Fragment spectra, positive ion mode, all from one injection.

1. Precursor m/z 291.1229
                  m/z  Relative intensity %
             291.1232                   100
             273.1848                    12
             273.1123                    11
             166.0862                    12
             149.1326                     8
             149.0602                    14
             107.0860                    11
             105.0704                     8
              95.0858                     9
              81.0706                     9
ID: The ion is C16H19O5+. A better scan would help confirm this. Estimated probability 0.97. Eluted at 4.5 min.
Annotated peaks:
- m/z 291.1232 C16H19O5+ precursor
- m/z 273.1123 C16H17O4+ (H2O lost)
- m/z 149.0602 C9H9O2+
- m/z 107.0860 C8H11+
- m/z 105.0704 C8H9+
- m/z 95.0858 C7H11+
- m/z 81.0706 C6H9+

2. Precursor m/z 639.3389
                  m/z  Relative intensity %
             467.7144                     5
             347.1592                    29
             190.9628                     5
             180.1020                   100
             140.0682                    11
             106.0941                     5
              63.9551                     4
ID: Likely formula C34H46N4O8 ([M+H]+, ion C34H47N4O8+). A better scan would help confirm this. Estimated probability 0.72. Eluted at 4.4 min.
Annotated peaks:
- m/z 347.1592 C15H25NO8+•
- m/z 180.1020 C10H14NO2+

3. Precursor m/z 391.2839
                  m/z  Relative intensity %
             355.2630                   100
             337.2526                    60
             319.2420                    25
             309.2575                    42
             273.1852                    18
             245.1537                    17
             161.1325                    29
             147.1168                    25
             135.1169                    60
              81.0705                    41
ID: Likely formula C24H38O4 ([M+H]+, ion C24H39O4+). Class: Steroids and steroid derivatives. Estimated probability 0.89. Eluted at 4.4 min.
Structure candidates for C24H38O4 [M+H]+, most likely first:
- Apocholic acid, CC(CCC(=O)O)C1CCC2=C3CCC4CC(O)CCC4(C)C3CC(O)C21C 30%
- CC(CCC(=O)O)C1CCC2C3CCC4CCCCC4(C)C3C(=O)C(O)C12C 8%
- 3beta-Hydroxy-11-oxo-5beta-cholan-24-oic Acid, CC(CCC(=O)O)C1CCC2C3CCC4CC(O)CCC4(C)C3C(=O)CC12C 6%
- 3a,7k-chenodeoxy-cholic-acid, CC(CCC(=O)O)C1CCC2C3C(=O)CC4CC(O)CCC4(C)C3CCC12C 4%
- not listed 52%
Annotated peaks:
- m/z 355.2630 C24H35O2+ (2 H2O lost)
- m/z 337.2526 C24H33O+ (3 H2O lost)
- m/z 319.2420 C24H31+ (H8O4 lost)
- m/z 309.2575 C23H33+ (CH6O4 lost)
- m/z 273.1852 C18H25O2+
- m/z 245.1537 C16H21O2+
- m/z 161.1325 C12H17+
- m/z 147.1168 C11H15+
- m/z 135.1169 C10H15+
- m/z 81.0705 C6H9+

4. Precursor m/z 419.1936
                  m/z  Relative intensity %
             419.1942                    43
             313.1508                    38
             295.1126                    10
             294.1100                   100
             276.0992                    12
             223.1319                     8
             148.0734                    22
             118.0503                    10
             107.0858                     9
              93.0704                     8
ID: Likely formula C23H28N2O4 ([M+Na]+, ion C23H28N2NaO4+). A better scan would help confirm this. Estimated probability 0.75. Eluted at 4.5 min.
Annotated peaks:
- m/z 419.1942 C23H28N2NaO4+ precursor
- m/z 294.1100 C16H17NNaO3+
- m/z 276.0992 C16H15NNaO2+
- m/z 148.0734 C7H11NNaO+
- m/z 118.0503 C4H8NO3+
- m/z 107.0858 C8H11+
- m/z 93.0704 C7H9+

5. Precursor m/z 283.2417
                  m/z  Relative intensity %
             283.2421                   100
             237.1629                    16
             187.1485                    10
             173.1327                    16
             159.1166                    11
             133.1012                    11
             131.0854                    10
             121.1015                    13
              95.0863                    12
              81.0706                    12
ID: Tentative composition C21H31+. Estimated probability 0.50. Eluted at 4.5 min.
Annotated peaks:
- m/z 283.2421 C21H31+ precursor
- m/z 187.1485 C14H19+ (C7H12 lost)
- m/z 173.1327 C13H17+
- m/z 159.1166 C12H15+
- m/z 133.1012 C10H13+
- m/z 131.0854 C10H11+
- m/z 121.1015 C9H13+
- m/z 95.0863 C7H11+
- m/z 81.0706 C6H9+

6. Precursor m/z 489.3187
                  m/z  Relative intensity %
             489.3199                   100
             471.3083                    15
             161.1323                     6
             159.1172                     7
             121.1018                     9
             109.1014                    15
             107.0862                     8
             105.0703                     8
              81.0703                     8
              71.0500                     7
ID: Tentative composition C27H46NaO6+. Estimated probability 0.74. Eluted at 4.4 min.
Annotated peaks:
- m/z 489.3199 C27H46NaO6+ precursor
- m/z 471.3083 C27H44NaO5+ (H2O lost)
- m/z 161.1323 C12H17+
- m/z 159.1172 C12H15+
- m/z 121.1018 C9H13+
- m/z 109.1014 C8H13+
- m/z 107.0862 C8H11+
- m/z 105.0703 C8H9+
- m/z 81.0703 C6H9+
- m/z 71.0500 C4H7O+

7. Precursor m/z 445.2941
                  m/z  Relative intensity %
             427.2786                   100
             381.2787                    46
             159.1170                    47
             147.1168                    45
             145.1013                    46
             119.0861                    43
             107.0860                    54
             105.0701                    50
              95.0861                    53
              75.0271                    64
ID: The ion is C27H41O5+. Estimated probability 1.00. Eluted at 4.5 min.
Annotated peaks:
- m/z 381.2787 C26H37O2+ (CH2O2 + H2O lost)
- m/z 159.1170 C12H15+
- m/z 147.1168 C11H15+
- m/z 145.1013 C11H13+
- m/z 119.0861 C9H11+
- m/z 107.0860 C8H11+
- m/z 105.0701 C8H9+
- m/z 95.0861 C7H11+

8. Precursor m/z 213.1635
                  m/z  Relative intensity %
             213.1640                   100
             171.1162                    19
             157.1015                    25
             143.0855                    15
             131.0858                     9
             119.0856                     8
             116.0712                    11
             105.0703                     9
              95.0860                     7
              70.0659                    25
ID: Mass differences fit C3H6 to 171.1162, C4H8 to 157.1015. Low-mass fragments fit 157.1015 C12H13+, 143.0855 C11H11+, 131.0858 C10H11+, 119.0856 C9H11+, 105.0703 C8H9+, 95.0860 C7H11+. Eluted at 4.5 min.

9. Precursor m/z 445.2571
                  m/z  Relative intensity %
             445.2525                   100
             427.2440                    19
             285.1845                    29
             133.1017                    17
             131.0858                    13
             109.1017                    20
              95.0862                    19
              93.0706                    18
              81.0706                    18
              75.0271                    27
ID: Low-mass fragments fit 133.1017 C10H13+, 131.0858 C10H11+, 109.1017 C8H13+, 95.0862 C7H11+, 93.0706 C7H9+, 81.0706 C6H9+. Eluted at 4.5 min.

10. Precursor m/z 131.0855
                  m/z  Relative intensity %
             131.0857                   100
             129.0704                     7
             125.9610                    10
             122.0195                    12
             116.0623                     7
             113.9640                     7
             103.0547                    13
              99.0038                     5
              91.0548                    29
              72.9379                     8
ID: Mass differences fit C2H4 to 103.0547. Low-mass fragments fit 129.0704 C10H9+, 103.0547 C8H7+, 91.0548 C7H7+. Eluted at 4.5 min.

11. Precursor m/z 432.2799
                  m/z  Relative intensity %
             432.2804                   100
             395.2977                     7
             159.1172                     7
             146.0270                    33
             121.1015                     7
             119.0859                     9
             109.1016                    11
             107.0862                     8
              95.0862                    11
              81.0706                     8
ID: Tentative composition C24H40NaO5+. What was isolated is the M+1 isotope of that ion. Estimated probability 0.51. Eluted at 4.4 min.

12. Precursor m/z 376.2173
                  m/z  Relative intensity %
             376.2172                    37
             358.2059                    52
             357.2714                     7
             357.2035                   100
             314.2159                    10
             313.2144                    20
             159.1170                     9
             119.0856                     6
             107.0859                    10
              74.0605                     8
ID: Likely formula C20H32O5 ([M+Na]+, ion C20H32NaO5+). What was isolated is the M+1 isotope of that ion. Estimated probability 0.75. Eluted at 4.3 min.

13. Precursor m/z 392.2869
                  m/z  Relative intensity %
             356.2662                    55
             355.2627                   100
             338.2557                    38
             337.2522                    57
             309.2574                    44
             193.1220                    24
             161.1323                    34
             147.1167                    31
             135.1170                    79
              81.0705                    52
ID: [M+H]+ of C24H38O4; probably 12-Ketolithocholic acid, CC(CCC(=O)O)C1CCC2C3CCC4CC(O)CCC4(C)C3CC(=O)C12C or a near isomer. Class: Steroids and steroid derivatives. What was isolated is the M+1 isotope of that ion. Estimated probability 0.78. Eluted at 4.4 min.

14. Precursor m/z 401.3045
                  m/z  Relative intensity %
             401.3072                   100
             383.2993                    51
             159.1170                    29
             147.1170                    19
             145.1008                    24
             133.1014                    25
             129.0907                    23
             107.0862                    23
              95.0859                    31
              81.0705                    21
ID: The ion is C26H41O3+. Class: Steroids and steroid derivatives. Estimated probability 1.00. Eluted at 4.3 min.
Annotated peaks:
- m/z 401.3072 C26H41O3+ precursor
- m/z 159.1170 C12H15+
- m/z 147.1170 C11H15+
- m/z 145.1008 C11H13+
- m/z 133.1014 C10H13+
- m/z 129.0907 C7H13O2+
- m/z 107.0862 C8H11+
- m/z 95.0859 C7H11+
- m/z 81.0705 C6H9+

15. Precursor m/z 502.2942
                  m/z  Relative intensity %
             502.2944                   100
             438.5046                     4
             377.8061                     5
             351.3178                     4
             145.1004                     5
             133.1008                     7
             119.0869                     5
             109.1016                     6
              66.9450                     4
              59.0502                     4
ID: Tentative composition C27H45NNaO4S+. This ion alone may not settle the call. Eluted at 4.4 min.

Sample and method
Source: Rattus norvegicus
MS platform: Q Exactive
Preparation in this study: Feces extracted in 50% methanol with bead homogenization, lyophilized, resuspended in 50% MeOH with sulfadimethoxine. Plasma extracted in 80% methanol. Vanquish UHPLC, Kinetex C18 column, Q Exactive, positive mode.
Latitude and longitude as deposited: 42.06 N, 87.67 W
Strain: Sprague Dawley
Time: time point 2
Material: feces
Method: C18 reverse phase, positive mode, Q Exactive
Treatment: prebiotic diet (GOS and polydextrose)
Extract: methanol-water methanol-water (1:1)
Project: ONR Primary - Stool and Plasma
Keywords: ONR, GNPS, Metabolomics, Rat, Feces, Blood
